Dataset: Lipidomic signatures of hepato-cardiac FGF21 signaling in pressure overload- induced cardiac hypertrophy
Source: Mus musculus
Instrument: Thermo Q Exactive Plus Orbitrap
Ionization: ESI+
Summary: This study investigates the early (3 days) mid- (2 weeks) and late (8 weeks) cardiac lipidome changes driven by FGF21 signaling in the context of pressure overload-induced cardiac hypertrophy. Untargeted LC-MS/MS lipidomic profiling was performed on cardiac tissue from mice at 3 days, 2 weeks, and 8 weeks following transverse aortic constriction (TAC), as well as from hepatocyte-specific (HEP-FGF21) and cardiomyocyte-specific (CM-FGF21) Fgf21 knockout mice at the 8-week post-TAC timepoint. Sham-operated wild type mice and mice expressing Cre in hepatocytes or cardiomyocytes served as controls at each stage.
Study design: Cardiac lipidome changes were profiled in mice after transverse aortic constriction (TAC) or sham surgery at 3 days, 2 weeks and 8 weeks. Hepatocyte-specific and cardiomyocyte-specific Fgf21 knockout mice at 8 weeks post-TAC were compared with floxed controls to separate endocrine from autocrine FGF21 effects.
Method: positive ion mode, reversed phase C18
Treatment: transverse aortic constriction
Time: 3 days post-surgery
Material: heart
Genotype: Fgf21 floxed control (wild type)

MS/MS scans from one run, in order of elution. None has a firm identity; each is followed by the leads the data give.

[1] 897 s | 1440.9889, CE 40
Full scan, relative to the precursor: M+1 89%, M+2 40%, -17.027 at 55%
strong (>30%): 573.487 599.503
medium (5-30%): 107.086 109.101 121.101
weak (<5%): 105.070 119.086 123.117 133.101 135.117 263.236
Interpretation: Best ion formula, uncertain: C79H144NO17P2+. Much of the strong signal is not assigned to this ion.

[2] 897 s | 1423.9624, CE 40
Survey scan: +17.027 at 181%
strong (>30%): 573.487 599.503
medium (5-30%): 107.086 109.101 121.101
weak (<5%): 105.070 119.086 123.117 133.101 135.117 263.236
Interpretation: Ion formula C79H141O17P2+; adduct and structure open. Much of the strong signal is not assigned to this ion.

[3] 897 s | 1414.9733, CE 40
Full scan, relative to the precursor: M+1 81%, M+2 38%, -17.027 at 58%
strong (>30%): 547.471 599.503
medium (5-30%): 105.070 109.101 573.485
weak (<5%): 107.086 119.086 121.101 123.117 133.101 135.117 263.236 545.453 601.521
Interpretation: Best ion formula, uncertain: C77H142NO17P2+. Much of the strong signal is not assigned to this ion.

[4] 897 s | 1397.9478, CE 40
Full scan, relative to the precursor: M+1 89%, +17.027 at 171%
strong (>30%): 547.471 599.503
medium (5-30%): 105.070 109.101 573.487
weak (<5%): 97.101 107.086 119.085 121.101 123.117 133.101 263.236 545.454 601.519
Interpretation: Ion formula C77H139O17P2+; adduct and structure open. Much of the strong signal is not assigned to this ion.

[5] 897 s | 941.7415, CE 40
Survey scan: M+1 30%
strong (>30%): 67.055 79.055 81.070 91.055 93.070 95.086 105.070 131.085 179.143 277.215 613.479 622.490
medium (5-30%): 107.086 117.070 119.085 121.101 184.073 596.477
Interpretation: Best ion formula, uncertain: C61H98NO6+.

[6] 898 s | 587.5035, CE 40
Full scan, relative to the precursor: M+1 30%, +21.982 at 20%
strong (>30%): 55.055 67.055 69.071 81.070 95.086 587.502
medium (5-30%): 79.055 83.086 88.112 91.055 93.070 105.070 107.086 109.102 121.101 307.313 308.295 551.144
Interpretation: Ion C38H67O4+, likely [M+H-H2O]+ of C38H68O5; structure open. (p = 0.76).
Peak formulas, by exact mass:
587.502 = C38H67O4+ (precursor)
121.101 = C9H13+
109.102 = C8H13+
107.086 = C8H11+
105.070 = C8H9+
95.086 = C7H11+
93.070 = C7H9+
91.055 = C7H7+
83.086 = C6H11+
81.070 = C6H9+
79.055 = C6H7+
69.071 = C5H9+
67.055 = C5H7+
55.055 = C4H7+

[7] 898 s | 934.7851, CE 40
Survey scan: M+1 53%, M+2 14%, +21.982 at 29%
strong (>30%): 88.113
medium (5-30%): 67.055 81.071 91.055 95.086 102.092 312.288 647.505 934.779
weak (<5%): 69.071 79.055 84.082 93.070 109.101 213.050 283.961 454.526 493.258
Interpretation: Best ion formula, uncertain: C60H104NO6+. (p = 0.79).
Peak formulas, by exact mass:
934.779 = C60H104NO6+ (precursor)
647.505 = C43H67O4+
109.101 = C8H13+
95.086 = C7H11+
93.070 = C7H9+
91.055 = C7H7+
81.071 = C6H9+
69.071 = C5H9+
67.055 = C5H7+

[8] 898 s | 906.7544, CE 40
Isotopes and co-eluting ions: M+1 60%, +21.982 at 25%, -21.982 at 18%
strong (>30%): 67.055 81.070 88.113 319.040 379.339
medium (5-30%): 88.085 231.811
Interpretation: Best ion formula, uncertain: C58H100NO6+. Likely class: Glycerolipids. (p = 0.80).
Peak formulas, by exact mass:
379.339 = C28H43+
81.070 = C6H9+
67.055 = C5H7+
